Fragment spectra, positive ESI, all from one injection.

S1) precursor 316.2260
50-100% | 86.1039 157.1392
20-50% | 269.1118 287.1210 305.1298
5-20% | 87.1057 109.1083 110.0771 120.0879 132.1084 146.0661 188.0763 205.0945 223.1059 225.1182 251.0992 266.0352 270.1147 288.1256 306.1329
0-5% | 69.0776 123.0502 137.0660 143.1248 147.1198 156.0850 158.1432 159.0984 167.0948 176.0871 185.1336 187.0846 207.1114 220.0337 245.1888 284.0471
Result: Ion formula probably C15H30N3O4+. This scan alone may not settle the call. Much of the strong signal is not assigned to this ion. It comes off at 198 s.

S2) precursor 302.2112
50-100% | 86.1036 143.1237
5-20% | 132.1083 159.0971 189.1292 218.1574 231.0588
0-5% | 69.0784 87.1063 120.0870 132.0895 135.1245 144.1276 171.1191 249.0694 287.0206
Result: Ion formula probably C14H28N3O4+. Much of the strong signal is not assigned to this ion. It comes off at 198 s.

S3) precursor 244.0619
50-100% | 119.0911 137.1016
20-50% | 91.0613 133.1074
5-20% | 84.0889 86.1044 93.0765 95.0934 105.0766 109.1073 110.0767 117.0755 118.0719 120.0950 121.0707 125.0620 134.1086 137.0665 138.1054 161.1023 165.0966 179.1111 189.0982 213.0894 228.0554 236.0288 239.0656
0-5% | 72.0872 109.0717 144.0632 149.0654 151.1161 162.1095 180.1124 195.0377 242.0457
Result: Ion formula probably C8H15NNaO4S+. This ion alone may not settle the call. Much of the strong signal is not assigned to this ion. It comes off at 202 s.

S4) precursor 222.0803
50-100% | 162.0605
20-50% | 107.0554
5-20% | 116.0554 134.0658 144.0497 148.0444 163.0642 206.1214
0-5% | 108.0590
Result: C8H16NO4S+; most likely C8H15NO4S as [M+H]+. No structure assigned. Confidence 0.80. It comes off at 203 s.
Peak assignments: 144.0497: C6H10NOS+ (C2H6O3 lost) | 148.0444: C5H10NO2S+ (C3H6O2 lost) | 162.0605: C6H12NO2S+ (C2H4O2 lost)

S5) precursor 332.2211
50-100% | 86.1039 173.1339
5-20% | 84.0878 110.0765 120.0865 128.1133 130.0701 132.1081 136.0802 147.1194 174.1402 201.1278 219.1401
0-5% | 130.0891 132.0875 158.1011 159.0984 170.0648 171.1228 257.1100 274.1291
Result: Ion formula probably C15H30N3O5+. Confidence 0.68. It comes off at 203 s.
Peak assignments: 173.1339: C13H17+ | 201.1278: C14H17O+ | 219.1401: C14H19O2+
Structure candidates for C15H29N3O5 [M+H]+, most likely first: Ser-Leu-Leu, CC(C)CC(NC(=O)C(CC(C)C)NC(=O)C(N)CO)C(=O)O: 0.15 | Ser-Ile-Ile, CCC(C)C(NC(=O)C(NC(=O)C(N)CO)C(C)CC)C(=O)O: 0.04 | Thr-Val-Leu, CC(C)CC(NC(=O)C(NC(=O)C(N)C(C)O)C(C)C)C(=O)O: 0.04 | Ser-Ile-Leu, CCC(C)C(NC(=O)C(N)CO)C(=O)NC(CC(C)C)C(=O)O: 0.04 | Ser-Leu-Ile, CCC(C)C(NC(=O)C(CC(C)C)NC(=O)C(N)CO)C(=O)O: 0.03 | something else: 0.70

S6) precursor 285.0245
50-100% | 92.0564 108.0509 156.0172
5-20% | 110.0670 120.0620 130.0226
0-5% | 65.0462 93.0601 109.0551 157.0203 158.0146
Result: Ion formula probably C10H10ClN4O2S+. This scan alone may not settle the call. Much of the strong signal is not assigned to this ion. It comes off at 205 s.

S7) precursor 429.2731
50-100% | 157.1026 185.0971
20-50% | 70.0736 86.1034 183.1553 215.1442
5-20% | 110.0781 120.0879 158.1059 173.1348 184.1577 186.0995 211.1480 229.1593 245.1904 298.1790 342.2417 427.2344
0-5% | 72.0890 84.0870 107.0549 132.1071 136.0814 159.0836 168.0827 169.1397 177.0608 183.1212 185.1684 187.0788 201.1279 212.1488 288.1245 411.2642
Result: C20H37N4O6+; most likely C20H36N4O6 as [M+H]+. No structure assigned. Confidence 0.90. It comes off at 205 s.
Peak assignments: 157.1026: C12H13+ | 173.1348: C13H17+ | 185.0971: C13H13O+ | 201.1279: C14H17O+ | 211.1480: C16H19+ | 215.1442: C15H19O+ | 229.1593: C16H21O+ | 245.1904: C17H25O+ | 298.1790: C14H24N3O4+ | 342.2417: C17H32N3O4+ (C3H5NO2 lost)

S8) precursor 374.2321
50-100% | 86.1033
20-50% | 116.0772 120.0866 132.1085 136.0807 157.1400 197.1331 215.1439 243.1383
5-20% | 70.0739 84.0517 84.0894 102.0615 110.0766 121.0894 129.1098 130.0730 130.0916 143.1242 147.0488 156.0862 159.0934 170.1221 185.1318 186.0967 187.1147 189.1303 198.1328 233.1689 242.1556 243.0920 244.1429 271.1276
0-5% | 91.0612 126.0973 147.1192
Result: Ion formula probably C17H32N3O6+. Much of the strong signal is not assigned to this ion. It comes off at 206 s.

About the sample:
Organism: Mus musculus
Instrument: impact
Study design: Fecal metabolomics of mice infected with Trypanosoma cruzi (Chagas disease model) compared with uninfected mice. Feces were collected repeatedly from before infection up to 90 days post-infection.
Treatment: Trypanosoma cruzi infection (CL+Luc)
Health: Chagas disease (infected)
Method: LC-MS C18 positive ESI, maXis Impact
Latitude and longitude as deposited: 32.84 N, 117.26 W
Time: day 24 post-infection
Material: feces
Infection phase: post
Extract: 50% methanol
